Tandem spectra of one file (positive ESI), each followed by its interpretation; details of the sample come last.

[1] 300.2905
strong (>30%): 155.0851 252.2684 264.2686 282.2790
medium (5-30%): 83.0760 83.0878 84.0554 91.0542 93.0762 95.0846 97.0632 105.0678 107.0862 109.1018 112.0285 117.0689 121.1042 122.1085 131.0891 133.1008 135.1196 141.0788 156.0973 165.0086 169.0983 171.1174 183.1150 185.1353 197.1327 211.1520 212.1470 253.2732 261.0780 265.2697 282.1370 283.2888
Ion C18H38NO2+, likely [M+H]+ of C18H37NO2; structure open. Observed at 207 s.

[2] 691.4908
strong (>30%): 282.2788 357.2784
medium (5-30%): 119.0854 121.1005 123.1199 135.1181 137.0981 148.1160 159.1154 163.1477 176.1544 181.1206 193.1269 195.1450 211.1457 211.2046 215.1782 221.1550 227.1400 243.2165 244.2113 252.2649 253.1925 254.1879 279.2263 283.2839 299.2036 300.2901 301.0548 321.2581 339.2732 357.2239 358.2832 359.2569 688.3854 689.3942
By mass alone: 163.1477 C12H19+, 121.1005 C9H13+, 119.0854 C9H11+. No formula scored well. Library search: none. Observed at 204 s.

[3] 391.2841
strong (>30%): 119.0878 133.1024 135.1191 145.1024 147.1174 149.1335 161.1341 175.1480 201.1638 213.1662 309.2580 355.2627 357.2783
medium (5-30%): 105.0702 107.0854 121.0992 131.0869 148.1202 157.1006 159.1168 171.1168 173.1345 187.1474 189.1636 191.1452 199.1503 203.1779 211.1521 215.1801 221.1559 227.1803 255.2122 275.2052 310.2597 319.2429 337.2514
Neutral losses: 2 H2O to 355.2627. Assigned ions: 309.2580 C23H33+, 149.1335 C11H17+. Tentatively 12-Ketolithocholic acid, CC(CCC(=O)O)C1CCC2C3CCC4CC(O)CCC4(C)C3CC(=O)C12C (C24H38O4, [M+H]+). Observed at 187 s.
Candidates for C24H38O4 [M+H]+, with the chance of each: 0.54 12-Ketolithocholic acid, CC(CCC(=O)O)C1CCC2C3CCC4CC(O)CCC4(C)C3CC(=O)C12C; 0.05 CC(CC(O)C(=O)O)C1CCC2C3CCC4CCCCC4(C)C3CC(=O)C12C; 0.04 7beta-Hydroxy-12-oxo-5beta-cholan-24-oic Acid, CC(CCC(=O)O)C1CCC2C3C(O)CC4CCCCC4(C)C3CC(=O)C12C; 0.37 other

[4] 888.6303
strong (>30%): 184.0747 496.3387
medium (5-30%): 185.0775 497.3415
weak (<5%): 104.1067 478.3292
Ion C48H91NO11P+, likely [M+H]+ of C48H90NO11P; structure open. Observed at 208 s.
Candidates for C48H90NO11P [M+H]+, with the chance of each: 0.04 CCCCCCCCCCCCCCCCCCCC(=O)OCC(COP(=O)([O-])OCC[N+](C)(C)C)OC(=O)CCCCCCC1C(O)CC(=O)C1C=CC(O)CCCCC; 0.04 CCCCCCCCCCCCCCCCCCCC(=O)OC(COC(=O)CCCCCCC1C(O)CC(=O)C1C=CC(O)CCCCC)COP(=O)([O-])OCC[N+](C)(C)C; 0.03 CCCCCCCCCCCCCCCC(=O)OCC(COP(=O)([O-])OCC[N+](C)(C)C)OC(=O)CCCCCCCCCCC1C(=O)CC(O)C1C=CC(O)CCCCC (in silico); 0.89 other

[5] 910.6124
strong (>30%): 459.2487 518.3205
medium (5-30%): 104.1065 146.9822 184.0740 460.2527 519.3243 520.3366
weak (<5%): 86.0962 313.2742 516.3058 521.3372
Tentative composition C48H90NNaO11P+. This ion alone may not settle the call. Observed at 208 s.

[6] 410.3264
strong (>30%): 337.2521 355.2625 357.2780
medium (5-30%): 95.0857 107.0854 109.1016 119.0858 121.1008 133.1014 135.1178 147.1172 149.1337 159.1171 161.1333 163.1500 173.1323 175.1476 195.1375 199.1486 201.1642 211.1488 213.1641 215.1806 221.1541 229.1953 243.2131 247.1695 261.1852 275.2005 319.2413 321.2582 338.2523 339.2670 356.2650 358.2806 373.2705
Likely Deoxycholic acid, CC(CCC(=O)O)C1CCC2C3CCC4CC(O)CCC4(C)C3CC(O)C12C or a close isomer (C24H40O4, [M+NH4]+). Observed at 197 s.
Candidates for C24H40O4 [M+NH4]+, with the chance of each: 0.15 Deoxycholic acid, CC(CCC(=O)O)C1CCC2C3CCC4CC(O)CCC4(C)C3CC(O)C12C; 0.11 Hyodeoxycholic acid, CC(CCC(=O)O)C1CCC2C3CC(O)C4CC(O)CCC4(C)C3CCC12C; 0.07 ChenoDeoxyCholic acid, CC(CCC(=O)O)C1CCC2C3C(O)CC4CC(O)CCC4(C)C3CCC12C; 0.06 CC1CCC2(C)C(C1)CC(O)C1C3CCC(C(C)CCC(=O)O)C3C(O)CC12; 0.04 CC(CCC(=O)O)C1CCC2C3CCC4CC(O)CCC4(C)C3C(O)CC12C; 0.57 other

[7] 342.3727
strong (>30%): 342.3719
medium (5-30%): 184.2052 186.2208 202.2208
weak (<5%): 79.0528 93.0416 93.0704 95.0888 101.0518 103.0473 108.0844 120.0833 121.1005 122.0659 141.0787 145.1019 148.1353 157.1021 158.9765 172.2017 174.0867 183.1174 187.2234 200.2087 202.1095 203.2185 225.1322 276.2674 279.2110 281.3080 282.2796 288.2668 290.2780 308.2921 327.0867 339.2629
Tentative composition C22H48NO+. This scan alone may not settle the call. Observed at 200 s.

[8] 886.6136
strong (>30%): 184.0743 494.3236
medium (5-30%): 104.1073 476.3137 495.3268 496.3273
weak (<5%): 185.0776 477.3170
Tentative composition C48H89NO11P+. This scan alone may not settle the call. Observed at 195 s.

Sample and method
Sample origin: Mus musculus
Instrument: impact
Sample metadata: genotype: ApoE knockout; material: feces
Study: ApoE-Knockout Mice Hypoxia Antibiotics
Keywords: Fecal, Mouse, Hypoxia
Repository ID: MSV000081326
